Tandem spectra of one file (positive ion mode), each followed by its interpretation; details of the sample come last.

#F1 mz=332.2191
70.0653 = 6 <C4H8N+> / 72.0810 = 20 <C4H10N+> / 74.0604 = 5 <C3H8NO+> / 84.0808 = 17 <C5H10N+> / 86.0965 = 22 <C5H12N+> / 101.0709 = 17 <C4H9N2O+> / 110.0713 = 4 <C5H8N3+> / 128.1067 = 6 <C7H14NO+> / 129.1024 = 14 <C6H13N2O+> / 173.1284 = 100 <C8H17N2O2+> / 187.1436 = 15 <C9H19N2O2+> / 201.1232 = 23 <C9H17N2O3+>
Likely formula C15H29N3O5 ([M+H]+, ion C15H30N3O5+). Estimated probability 0.98. RT = 2.1 min.
Chance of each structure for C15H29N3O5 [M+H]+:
0.21 Thr-Val-Leu, CC(C)CC(NC(=O)C(NC(=O)C(N)C(C)O)C(C)C)C(=O)O
0.09 Thr-Val-Ile, CCC(C)C(NC(=O)C(NC(=O)C(N)C(C)O)C(C)C)C(=O)O
0.70 other

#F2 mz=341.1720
70.0653 = 18 <C4H8N+> / 72.0812 = 19 <C4H10N+> / 82.0652 = 7 <C5H8N+> / 84.0809 = 44 <C5H10N+> / 86.0965 = 30 <C5H12N+> / 101.0599 = 8 <C5H9O2+> / 102.0549 = 6 <C4H8NO2+> / 108.0442 = 8 <C6H6NO+> / 110.0713 = 29 / 118.0857 = 6 <C5H12NO2+> / 122.0596 = 6 <C7H8NO+> / 126.0548 = 29 <C6H8NO2+> / 128.0715 = 6 <C6H10NO2+> / 156.0772 = 7 / 166.0496 = 10 <C8H8NO3+> / 196.1311 = 5 / 209.8481 = 5 / 223.1074 = 32 <C11H15N2O3+> / 225.1243 = 6 <C11H17N2O3+> / 297.1437 = 10 <C14H21N2O5+> / 323.1597 = 100 <C16H23N2O5+> / 341.1695 = 70 <C16H25N2O6+ (precursor)>
[M+H]+ of C16H24N2O6; best candidate, uncertain: Miridesap, O=C(O)C1CCCN1C(=O)CCCCC(=O)N1CCCC1C(=O)O. Estimated probability 0.56. RT = 2.2 min.
Chance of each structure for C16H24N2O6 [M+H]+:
0.56 Miridesap, O=C(O)C1CCCN1C(=O)CCCCC(=O)N1CCCC1C(=O)O
0.44 other

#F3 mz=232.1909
55.0547 = 6 <C4H7+> / 56.0501 = 4 <C3H6N+> / 69.0703 = 5 <C5H9+> / 72.0811 = 31 <C4H10N+> / 84.0808 = 5 <C5H10N+> / 84.9597 = 6 / 86.0963 = 21 <C5H12N+> / 97.8801 = 5 / 100.0755 = 21 <C5H10NO+> / 101.0598 = 36 <C5H9O2+> / 118.0860 = 27 <C5H12NO2+> / 128.9730 = 37 / 146.9850 = 6 / 158.0960 = 5 / 170.0804 = 5 / 176.9358 = 5 / 206.0494 = 39 / 232.1908 = 100 <C12H26NO3+ (precursor)>
Best ion formula, uncertain: C12H26NO3+. Estimated probability 0.61. RT = 2.1 min

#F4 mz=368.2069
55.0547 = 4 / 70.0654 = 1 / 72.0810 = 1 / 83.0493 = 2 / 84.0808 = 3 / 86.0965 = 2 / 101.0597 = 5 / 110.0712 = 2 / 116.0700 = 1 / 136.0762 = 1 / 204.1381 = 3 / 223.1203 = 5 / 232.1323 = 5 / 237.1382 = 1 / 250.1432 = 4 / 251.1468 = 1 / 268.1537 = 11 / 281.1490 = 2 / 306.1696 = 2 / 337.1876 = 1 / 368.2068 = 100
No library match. Ranked ion formulas (unconfirmed): C19H30NO6+ 0.75. If C19H30NO6+: main product ions: 306.1696 C17H24NO4+, 268.1537 C14H22NO4+, 250.1432 C14H20NO3+, 232.1323 C14H18NO2+, 204.1381 C13H18NO+, 101.0597 C5H9O2+, 83.0493 C5H7O+, 55.0547 C4H7+. RT = 2.1 min

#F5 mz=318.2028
52.9948 = 4 / 60.0450 = 8 <C2H6NO+> / 70.0655 = 6 <C4H8N+> / 72.0812 = 36 <C4H10N+> / 84.0809 = 24 <C5H10N+> / 86.0965 = 41 <C5H12N+> / 87.0553 = 22 <C3H7N2O+> / 114.0912 = 6 <C6H12NO+> / 129.1023 = 7 <C6H13N2O+> / 130.0862 = 21 <C6H12NO2+> / 147.1129 = 7 <C6H15N2O2+> / 159.1128 = 100 <C7H15N2O2+> / 173.1283 = 95 <C8H17N2O2+> / 187.1078 = 23 <C8H15N2O3+> / 201.1237 = 21 <C9H17N2O3+> / 306.2630 = 6
[M+H]+ of C14H27N3O5; a weak lead is Ser-Val-Leu, CC(C)CC(NC(=O)C(NC(=O)C(N)CO)C(C)C)C(=O)O or something close to it. Class: Carboxylic acids and derivatives. Estimated probability 0.52. RT = 2.1 min.
Chance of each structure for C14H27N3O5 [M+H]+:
0.20 Ser-Val-Ile, CCC(C)C(NC(=O)C(NC(=O)C(N)CO)C(C)C)C(=O)O
0.15 Ser-Val-Leu, CC(C)CC(NC(=O)C(NC(=O)C(N)CO)C(C)C)C(=O)O
0.07 Ser-Leu-Val, CC(C)CC(NC(=O)C(N)CO)C(=O)NC(C(=O)O)C(C)C
0.58 other

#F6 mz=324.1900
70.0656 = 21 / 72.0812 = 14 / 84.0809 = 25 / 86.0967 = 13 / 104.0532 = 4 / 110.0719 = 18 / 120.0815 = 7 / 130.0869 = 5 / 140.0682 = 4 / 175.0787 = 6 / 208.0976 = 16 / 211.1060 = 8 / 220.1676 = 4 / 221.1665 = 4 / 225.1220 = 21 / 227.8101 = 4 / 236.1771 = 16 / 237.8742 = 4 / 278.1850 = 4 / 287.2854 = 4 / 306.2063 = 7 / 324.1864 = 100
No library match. No formula scored well. Precursor loses CH2O2 to 278.1850. By mass alone: 130.0869 C6H12NO2+, 120.0815 C8H10N+, 86.0967 C5H12N+, 84.0809 C5H10N+, 72.0812 C4H10N+, 70.0656 C4H8N+. Possible markers: 120.0815 (phenylalanine immonium), 86.0967 (leucine or isoleucine immonium), 84.0809 (lysine or pipecolate immonium). RT = 2.2 min

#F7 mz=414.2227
70.0655 = 23 <C4H8N+> / 72.0810 = 7 <C4H10N+> / 84.0810 = 22 <C5H10N+> / 86.0966 = 13 <C5H12N+> / 109.1015 = 5 <C8H13+> / 110.0714 = 39 <C5H8N3+> / 116.0709 = 7 <C5H10NO2+> / 156.0768 = 8 <C6H10N3O2+> / 281.0958 = 5 / 368.2186 = 22 <C18H30N3O5+> / 414.2246 = 100 <C19H32N3O7+ (precursor)>
Likely formula C19H31N3O7 ([M+H]+, ion C19H32N3O7+). Class: Carboxylic acids and derivatives. A better scan would help confirm this. Estimated probability 0.76. RT = 2.1 min

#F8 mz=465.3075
62.9842 = 4 / 70.0654 = 11 <C4H8N+> / 72.0810 = 4 <C4H10N+> / 84.0807 = 9 <C5H10N+> / 86.0964 = 7 <C5H12N+> / 100.0755 = 100 <C5H10NO+> / 110.0721 = 4 / 114.0534 = 4 / 130.0864 = 40 <C6H12NO2+> / 131.1531 = 4 / 171.1488 = 38 <C9H19N2O+> / 201.1602 = 8 <C10H21N2O2+> / 220.1344 = 5 / 258.0120 = 5 / 279.7017 = 5 / 349.2109 = 5 <C19H29N2O4+> / 362.1814 = 4 / 465.3066 = 94 <C24H41N4O5+ (precursor)>
Likely formula C24H40N4O5 ([M+H]+, ion C24H41N4O5+). Estimated probability 0.75. RT = 2.1 min.
Chance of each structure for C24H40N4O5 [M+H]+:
0.11 CC(=O)NCCCNCCCCN(CCCNC(=O)C(C)O)C(=O)CCc1ccc(O)cc1 (in silico)
0.89 other

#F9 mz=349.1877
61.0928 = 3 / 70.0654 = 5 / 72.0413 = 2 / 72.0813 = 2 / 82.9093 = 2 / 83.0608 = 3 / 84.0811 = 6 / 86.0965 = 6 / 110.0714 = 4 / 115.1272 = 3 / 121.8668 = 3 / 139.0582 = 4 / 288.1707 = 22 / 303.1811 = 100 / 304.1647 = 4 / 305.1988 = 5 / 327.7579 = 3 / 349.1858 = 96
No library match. Ranked ion formulas (unconfirmed): C17H25N4O4+ 0.18. By mass alone: 86.0965 C5H12N+, 84.0811 C5H10N+. RT = 2.1 min

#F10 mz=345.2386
61.0910 = 3 / 70.0655 = 33 <C4H8N+> / 72.0810 = 19 <C4H10N+> / 73.0316 = 4 / 84.0809 = 100 <C5H10N+> / 86.0965 = 33 <C5H12N+> / 98.0964 = 45 <C6H12N+> / 116.0705 = 15 <C5H10NO2+> / 128.0706 = 9 <C6H10NO2+> / 129.1015 = 17 <C6H13N2O+> / 130.0862 = 19 <C6H12NO2+> / 136.1124 = 5 <C9H14N+> / 142.0862 = 61 <C7H12NO2+> / 147.1138 = 4 / 152.0567 = 4 / 159.1127 = 70 <C7H15N2O2+> / 255.9812 = 4 / 327.0980 = 6 / 345.2385 = 52 <C17H33N2O5+ (precursor)>
Best ion formula, uncertain: C17H33N2O5+. A better scan would help confirm this. Estimated probability 0.70. RT = 2.2 min.
Chance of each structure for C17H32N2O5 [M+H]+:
0.10 NCCCCC(NC(=O)CCCCCCCCCC(=O)O)C(=O)O (in silico)
0.90 other

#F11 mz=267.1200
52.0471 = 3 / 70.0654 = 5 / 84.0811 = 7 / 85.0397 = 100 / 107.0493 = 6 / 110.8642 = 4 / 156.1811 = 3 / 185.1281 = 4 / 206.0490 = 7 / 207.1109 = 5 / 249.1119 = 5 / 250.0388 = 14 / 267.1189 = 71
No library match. Ranked ion formulas (unconfirmed): C10H23N2O2S2+ 0.25; C10H15N6O3+ 0.13. By mass alone: 85.0397 C3H5N2O+, 84.0811 C5H10N+. RT = 2.1 min

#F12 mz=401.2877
60.0561 = 7 / 70.0653 = 69 <C4H8N+> / 72.0810 = 12 <C4H10N+> / 83.0501 = 4 <C5H7O+> / 84.0809 = 29 <C5H10N+> / 86.0965 = 49 <C5H12N+> / 110.0713 = 40 <C5H8N3+> / 112.0866 = 11 <C5H10N3+> / 116.0711 = 8 <C5H10NO2+> / 129.1022 = 9 <C6H13N2O+> / 156.0769 = 8 <C6H10N3O2+> / 170.0475 = 6 / 183.1494 = 11 <C10H19N2O+> / 210.1618 = 7 / 211.1434 = 7 <C11H19N2O2+> / 225.1710 = 34 <C11H21N4O+> / 271.1767 = 7 <C12H23N4O3+> / 288.2029 = 23 <C12H26N5O3+> / 311.0407 = 6 / 354.1999 = 10 / 384.2645 = 6 / 401.2876 = 100 <C18H37N6O4+ (precursor)>
Likely isoleucylleucylarginine, CCC(C)C(N)C(=O)NC(CC(C)C)C(=O)NC(CCCN=C(N)N)C(=O)O or a close isomer (C18H36N6O4, [M+H]+). Class: Polypeptides. Estimated probability 0.89. RT = 2.1 min

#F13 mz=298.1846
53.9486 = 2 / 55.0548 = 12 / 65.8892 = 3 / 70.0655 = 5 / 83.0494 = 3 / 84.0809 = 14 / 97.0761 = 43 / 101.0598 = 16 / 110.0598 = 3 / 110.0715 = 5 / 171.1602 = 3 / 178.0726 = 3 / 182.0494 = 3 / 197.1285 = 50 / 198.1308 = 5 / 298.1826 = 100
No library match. No formula scored well. By mass alone: 171.1602 C8H19N4+, 101.0598 C5H9O2+, 97.0761 C5H9N2+, 84.0809 C5H10N+, 83.0494 C5H7O+, 70.0655 C4H8N+, 55.0548 C4H7+. Possible markers: 84.0809 (lysine or pipecolate immonium). RT = 2.1 min

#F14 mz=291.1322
56.0414 = 4 / 60.0675 = 4 / 70.0656 = 20 <C4H8N+> / 72.0809 = 9 <C4H10N+> / 75.8723 = 4 / 84.0808 = 21 <C5H10N+> / 86.0964 = 8 <C5H12N+> / 130.1223 = 6 <C7H16NO+> / 194.0785 = 74 <C8H13NNaO3+> / 215.0729 = 7 / 291.1316 = 100 <C13H20N2NaO4+ (precursor)>
Likely formula C13H20N2O4 ([M+Na]+, ion C13H20N2NaO4+). Estimated probability 0.70. RT = 2.1 min.
Chance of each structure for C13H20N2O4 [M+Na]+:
0.22 CC(=O)N1CCCC(C(=O)N2CCCC2C(=O)O)C1
0.06 CC(=O)N1CCC(C(=O)N2CCCC2C(=O)O)CC1
0.72 other

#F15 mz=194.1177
58.0656 = 19 <C3H8N+> / 76.0395 = 4 <C2H6NO2+> / 91.0543 = 10 <C7H7+> / 105.0696 = 2 / 107.0489 = 4 <C7H7O+> / 118.0650 = 4 <C8H8N+> / 119.0855 = 3 <C9H11+> / 121.0652 = 1 / 133.1010 = 6 <C10H13+> / 135.0439 = 60 <C8H7O2+> / 147.1163 = 1 / 148.0754 = 1 / 149.0963 = 2 / 150.1275 = 2 / 194.1174 = 100 <C11H16NO2+ (precursor)>
[M]+ of C11H16NO2; a weak lead is (4-carboxyphenyl)methyl-trimethylazanium, C[N+](C)(C)Cc1ccc(C(=O)O)cc1 or something close to it. Estimated probability 0.52. RT = 2.2 min.
Chance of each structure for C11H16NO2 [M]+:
0.48 (4-carboxyphenyl)methyl-trimethylazanium, C[N+](C)(C)Cc1ccc(C(=O)O)cc1
0.06 (3-carboxyphenyl)methyl-trimethylazanium, C[N+](C)(C)Cc1cccc(C(=O)O)c1
0.46 other

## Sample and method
Sample origin: Mus musculus
MS platform: Q Exactive
Run details: material: stool; method: C18 reverse phase, positive mode, Q Exactive; sleep: ad libitum; time: pre sleep deprivation; extract: methanol-water (1:1); strain: C57BL/6N; treatment: BBS (control); latitude and longitude as deposited: 42.06 N, 87.67 W
Title: ONR Primary - Stool
Keywords: sleep, GNPS, ONR, Stool, Metabolomics
